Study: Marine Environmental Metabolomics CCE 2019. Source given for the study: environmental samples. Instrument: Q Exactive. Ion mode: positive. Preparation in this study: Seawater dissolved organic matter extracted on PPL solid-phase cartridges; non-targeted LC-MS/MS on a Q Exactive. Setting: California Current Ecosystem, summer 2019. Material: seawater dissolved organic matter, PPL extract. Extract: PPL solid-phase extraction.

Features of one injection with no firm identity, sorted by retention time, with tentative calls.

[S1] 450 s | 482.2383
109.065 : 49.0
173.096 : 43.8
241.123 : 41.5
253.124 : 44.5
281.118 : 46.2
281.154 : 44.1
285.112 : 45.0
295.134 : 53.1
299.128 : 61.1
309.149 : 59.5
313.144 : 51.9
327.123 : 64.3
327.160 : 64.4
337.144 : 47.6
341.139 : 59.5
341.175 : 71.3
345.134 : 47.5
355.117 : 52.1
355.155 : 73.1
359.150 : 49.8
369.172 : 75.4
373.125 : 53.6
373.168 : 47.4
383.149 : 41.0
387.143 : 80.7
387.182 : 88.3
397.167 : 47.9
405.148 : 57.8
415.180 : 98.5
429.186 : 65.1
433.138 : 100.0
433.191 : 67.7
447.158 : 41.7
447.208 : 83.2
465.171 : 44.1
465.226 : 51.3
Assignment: Likely formula C24H32O9 ([M+NH4]+, ion C24H36NO9+). Some main peaks are unassigned, so the spectrum may be mixed.

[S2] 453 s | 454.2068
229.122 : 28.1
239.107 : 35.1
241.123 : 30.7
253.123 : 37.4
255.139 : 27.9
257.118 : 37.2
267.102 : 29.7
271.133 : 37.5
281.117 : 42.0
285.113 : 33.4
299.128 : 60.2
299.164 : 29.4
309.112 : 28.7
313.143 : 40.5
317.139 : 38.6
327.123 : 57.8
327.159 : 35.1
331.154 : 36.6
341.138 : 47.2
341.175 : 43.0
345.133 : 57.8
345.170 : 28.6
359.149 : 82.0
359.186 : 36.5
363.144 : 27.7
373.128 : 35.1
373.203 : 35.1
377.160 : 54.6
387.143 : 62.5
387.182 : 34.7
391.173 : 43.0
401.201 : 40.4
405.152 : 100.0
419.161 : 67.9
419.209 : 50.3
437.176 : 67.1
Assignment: Likely formula C22H28O9 ([M+NH4]+, ion C22H32NO9+). Confidence 0.99.
Peaks:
  377.160 C20H25O7+
  363.144 C19H23O7+
  359.186 C21H27O5+
  359.149 C20H23O6+
  345.170 C20H25O5+
  345.133 C19H21O6+
  341.175 C21H25O4+
  331.154 C19H23O5+
  327.159 C20H23O4+
  327.123 C19H19O5+
  317.139 C18H21O5+
  313.143 C19H21O4+
  309.112 C19H17O4+
  299.164 C19H23O3+
  271.133 C17H19O3+
  257.118 C16H17O3+
  255.139 C17H19O2+
  241.123 C16H17O2+
  239.107 C16H15O2+
  229.122 C15H17O2+

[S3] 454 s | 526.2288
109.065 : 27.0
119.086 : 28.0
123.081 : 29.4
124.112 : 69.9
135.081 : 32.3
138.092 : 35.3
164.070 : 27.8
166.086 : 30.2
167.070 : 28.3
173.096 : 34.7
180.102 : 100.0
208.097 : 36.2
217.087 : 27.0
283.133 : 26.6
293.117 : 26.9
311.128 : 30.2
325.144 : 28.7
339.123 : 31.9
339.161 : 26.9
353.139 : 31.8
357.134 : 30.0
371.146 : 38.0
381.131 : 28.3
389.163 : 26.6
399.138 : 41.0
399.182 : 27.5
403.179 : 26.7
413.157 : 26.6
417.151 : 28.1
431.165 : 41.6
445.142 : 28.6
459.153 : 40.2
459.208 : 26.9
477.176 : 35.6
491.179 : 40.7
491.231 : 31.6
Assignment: Low-mass fragments fit 135.081 C9H11O+, 124.112 C8H14N+, 123.081 C8H11O+, 119.086 C9H11+, 109.065 C7H9O+. Formula: undetermined. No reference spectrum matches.

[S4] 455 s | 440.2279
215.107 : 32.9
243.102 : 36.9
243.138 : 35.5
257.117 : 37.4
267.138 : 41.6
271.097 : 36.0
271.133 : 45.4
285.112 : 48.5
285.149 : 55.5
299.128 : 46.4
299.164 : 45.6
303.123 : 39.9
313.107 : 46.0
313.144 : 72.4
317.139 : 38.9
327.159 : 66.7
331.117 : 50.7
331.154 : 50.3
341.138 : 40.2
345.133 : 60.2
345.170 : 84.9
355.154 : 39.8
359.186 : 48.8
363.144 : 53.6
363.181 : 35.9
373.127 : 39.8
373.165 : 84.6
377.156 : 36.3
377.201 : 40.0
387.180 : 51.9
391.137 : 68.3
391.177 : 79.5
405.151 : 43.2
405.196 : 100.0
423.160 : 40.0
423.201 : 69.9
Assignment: Likely formula C22H30O8 ([M+NH4]+, ion C22H34NO8+).

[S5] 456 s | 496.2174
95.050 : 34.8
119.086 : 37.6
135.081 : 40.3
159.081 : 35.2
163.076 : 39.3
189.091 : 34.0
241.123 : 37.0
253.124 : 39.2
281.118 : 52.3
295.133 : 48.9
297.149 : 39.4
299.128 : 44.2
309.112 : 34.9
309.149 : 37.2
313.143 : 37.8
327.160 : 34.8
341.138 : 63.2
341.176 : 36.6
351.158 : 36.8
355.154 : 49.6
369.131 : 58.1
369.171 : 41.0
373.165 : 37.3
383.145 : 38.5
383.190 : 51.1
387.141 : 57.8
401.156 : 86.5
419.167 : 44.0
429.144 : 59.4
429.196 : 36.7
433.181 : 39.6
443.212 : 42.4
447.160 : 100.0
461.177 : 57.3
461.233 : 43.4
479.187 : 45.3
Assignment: Likely formula C24H30O10 ([M+NH4]+, ion C24H34NO10+).

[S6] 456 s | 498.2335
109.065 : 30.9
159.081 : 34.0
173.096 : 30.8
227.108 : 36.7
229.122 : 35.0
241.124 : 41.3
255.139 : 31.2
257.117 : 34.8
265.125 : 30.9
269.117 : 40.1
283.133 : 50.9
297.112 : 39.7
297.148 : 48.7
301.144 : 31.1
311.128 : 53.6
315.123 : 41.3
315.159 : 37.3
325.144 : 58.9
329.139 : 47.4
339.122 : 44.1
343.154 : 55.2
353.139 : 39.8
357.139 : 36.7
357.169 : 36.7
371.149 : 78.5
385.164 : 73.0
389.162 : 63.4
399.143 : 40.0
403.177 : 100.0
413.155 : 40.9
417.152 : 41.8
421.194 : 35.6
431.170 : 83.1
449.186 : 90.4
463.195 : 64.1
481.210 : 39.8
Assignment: Ion formula probably C24H36NO10+.

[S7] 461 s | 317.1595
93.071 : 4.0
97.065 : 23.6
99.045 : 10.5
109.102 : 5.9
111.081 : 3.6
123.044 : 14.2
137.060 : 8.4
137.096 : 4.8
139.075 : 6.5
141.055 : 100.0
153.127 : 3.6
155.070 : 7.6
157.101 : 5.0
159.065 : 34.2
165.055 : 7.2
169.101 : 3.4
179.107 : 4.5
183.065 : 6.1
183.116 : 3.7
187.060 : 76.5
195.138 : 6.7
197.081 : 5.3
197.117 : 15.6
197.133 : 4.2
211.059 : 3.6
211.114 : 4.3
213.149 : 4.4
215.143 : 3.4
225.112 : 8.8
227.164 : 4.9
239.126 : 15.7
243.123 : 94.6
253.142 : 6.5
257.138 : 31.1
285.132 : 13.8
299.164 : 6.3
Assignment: Likely formula C15H24O7 ([M+H]+, ion C15H25O7+). Confidence 0.90.
Peaks:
  243.123 C12H19O5+
  227.164 C13H23O3+
  225.112 C12H17O4+
  213.149 C12H21O3+
  197.117 C11H17O3+
  197.081 C10H13O4+
  195.138 C12H19O2+
  187.060 C8H11O5+
  183.065 C9H11O4+
  179.107 C11H15O2+
  165.055 C9H9O3+
  159.065 C7H11O4+
  157.101 C12H13+
  155.070 C8H11O3+
  141.055 C7H9O3+
  139.075 C8H11O2+
  137.096 C9H13O+
  137.060 C8H9O2+
  123.044 C7H7O2+
  109.102 C8H13+
  99.045 C5H7O2+
  97.065 C6H9O+

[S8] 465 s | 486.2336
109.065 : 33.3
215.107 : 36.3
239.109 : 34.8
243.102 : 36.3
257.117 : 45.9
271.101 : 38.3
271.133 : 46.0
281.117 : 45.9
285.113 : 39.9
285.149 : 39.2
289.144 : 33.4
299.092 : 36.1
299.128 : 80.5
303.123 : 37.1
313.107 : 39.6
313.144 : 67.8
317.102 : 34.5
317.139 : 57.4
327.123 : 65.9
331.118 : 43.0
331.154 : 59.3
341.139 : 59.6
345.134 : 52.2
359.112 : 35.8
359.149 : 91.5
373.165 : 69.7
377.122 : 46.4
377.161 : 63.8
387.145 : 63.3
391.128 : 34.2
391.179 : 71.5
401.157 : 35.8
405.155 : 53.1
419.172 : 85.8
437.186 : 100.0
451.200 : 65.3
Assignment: Likely formula C23H32O10 ([M+NH4]+, ion C23H36NO10+).
